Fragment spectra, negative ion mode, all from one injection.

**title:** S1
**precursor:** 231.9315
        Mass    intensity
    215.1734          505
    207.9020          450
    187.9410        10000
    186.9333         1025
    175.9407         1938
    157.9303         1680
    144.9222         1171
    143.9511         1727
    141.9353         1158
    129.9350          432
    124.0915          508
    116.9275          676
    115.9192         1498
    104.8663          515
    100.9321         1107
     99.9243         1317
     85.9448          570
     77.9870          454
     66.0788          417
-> Reads as inorganic or metal-containing ion. RT 1290 s. Energy setting: 21.5.

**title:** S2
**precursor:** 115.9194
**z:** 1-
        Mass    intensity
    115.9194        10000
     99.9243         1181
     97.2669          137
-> Reads as inorganic or metal-containing ion. A better scan would help confirm this. RT 1292 s. Energy setting: 21.5.

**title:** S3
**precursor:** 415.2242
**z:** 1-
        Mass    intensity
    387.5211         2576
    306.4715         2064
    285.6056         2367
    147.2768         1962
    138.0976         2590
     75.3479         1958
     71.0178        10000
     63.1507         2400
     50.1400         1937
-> Tentative composition C23H31N2O5-. Another ion of the same compound would help confirm this. Some main peaks are unassigned, so the spectrum may be mixed. RT 1292 s. Energy setting: 21.5.

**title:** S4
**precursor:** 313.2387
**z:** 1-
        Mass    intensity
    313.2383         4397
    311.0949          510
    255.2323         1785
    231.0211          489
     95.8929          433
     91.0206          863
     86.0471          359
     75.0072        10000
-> C18H33O4-; most likely C18H34O4 as [M-H]-. No structure assigned. Some main peaks are unassigned, so the spectrum may be mixed. RT 1293 s. Energy setting: 21.5.

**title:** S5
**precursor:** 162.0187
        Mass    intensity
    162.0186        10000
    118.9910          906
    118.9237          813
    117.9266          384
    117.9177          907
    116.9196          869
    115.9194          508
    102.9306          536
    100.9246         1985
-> Reads as inorganic or metal-containing ion. The spectrum may be mixed. RT 1293 s. Energy setting: 21.5.

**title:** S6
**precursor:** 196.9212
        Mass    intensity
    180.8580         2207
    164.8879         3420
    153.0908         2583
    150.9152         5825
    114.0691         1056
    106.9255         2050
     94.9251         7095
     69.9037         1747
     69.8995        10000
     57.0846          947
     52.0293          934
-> Reads as inorganic or metal-containing ion. RT 1294 s. Energy setting: 21.5.

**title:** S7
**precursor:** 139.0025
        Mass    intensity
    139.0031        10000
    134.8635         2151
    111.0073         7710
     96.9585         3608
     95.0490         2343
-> Reads as inorganic or metal-containing ion. A better scan would help confirm this. RT 1295 s. Energy setting: 21.5.

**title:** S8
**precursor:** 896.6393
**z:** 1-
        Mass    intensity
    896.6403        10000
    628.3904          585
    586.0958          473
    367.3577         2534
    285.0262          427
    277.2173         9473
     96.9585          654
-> Fragments: 367.3577 C24H47O2-, 277.2173 C18H29O2-. A weak lead: PS 44:3, C50H92NO10P, [M-H]-. RT 1298 s. Energy setting: 21.5.

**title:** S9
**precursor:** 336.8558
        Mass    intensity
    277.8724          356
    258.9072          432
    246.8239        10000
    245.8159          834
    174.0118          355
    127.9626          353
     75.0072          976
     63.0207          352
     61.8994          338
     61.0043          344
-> Reads as inorganic or metal-containing ion. RT 1298 s. Energy setting: 21.5.

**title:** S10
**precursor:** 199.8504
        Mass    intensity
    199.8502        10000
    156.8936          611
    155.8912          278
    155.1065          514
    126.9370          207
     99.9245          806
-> Reads as inorganic or metal-containing ion. RT 1299 s. Energy setting: 21.5.

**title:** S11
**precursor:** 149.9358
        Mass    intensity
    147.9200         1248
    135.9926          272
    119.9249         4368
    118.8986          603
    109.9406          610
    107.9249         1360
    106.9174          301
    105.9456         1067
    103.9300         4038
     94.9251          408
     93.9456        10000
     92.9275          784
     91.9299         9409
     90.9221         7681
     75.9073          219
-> Reads as inorganic or metal-containing ion. RT 1300 s. Energy setting: 21.5.

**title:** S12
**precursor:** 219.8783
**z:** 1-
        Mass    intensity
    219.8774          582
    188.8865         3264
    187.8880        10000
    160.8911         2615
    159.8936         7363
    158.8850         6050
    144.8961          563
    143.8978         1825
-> Reads as inorganic or metal-containing ion. RT 1300 s. Energy setting: 21.5.

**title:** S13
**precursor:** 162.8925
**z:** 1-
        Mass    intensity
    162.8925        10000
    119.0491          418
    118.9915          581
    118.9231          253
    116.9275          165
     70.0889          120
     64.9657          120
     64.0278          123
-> Reads as inorganic or metal-containing ion. A better scan would help confirm this. RT 1300 s. Energy setting: 21.5.

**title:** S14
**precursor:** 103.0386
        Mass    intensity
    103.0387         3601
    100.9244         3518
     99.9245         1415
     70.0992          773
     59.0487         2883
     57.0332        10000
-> Neutral losses: CH2O2 to 57.0332. The spectrum may be mixed. RT 1300 s. Energy setting: 21.5.

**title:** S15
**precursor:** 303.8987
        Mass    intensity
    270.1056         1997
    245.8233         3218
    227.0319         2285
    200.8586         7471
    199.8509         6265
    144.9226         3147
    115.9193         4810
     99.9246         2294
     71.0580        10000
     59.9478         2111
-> Reads as inorganic or metal-containing ion. RT 1301 s. Energy setting: 21.5.

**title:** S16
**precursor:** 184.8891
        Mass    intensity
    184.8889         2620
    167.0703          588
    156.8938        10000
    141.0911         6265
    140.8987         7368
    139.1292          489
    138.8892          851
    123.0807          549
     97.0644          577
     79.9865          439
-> Reads as inorganic or metal-containing ion. A better scan would help confirm this. The spectrum may be mixed. RT 1301 s. Energy setting: 21.5.

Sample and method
Organism or sample type: Solanum lycopersicum
MS platform: Thermo Q Exactive Plus Orbitrap
Material: roots
Strain: Moneymaker
Treatment: hypoxia (48 h waterlogging)
Method: C30 reversed phase, negative mode
Extract: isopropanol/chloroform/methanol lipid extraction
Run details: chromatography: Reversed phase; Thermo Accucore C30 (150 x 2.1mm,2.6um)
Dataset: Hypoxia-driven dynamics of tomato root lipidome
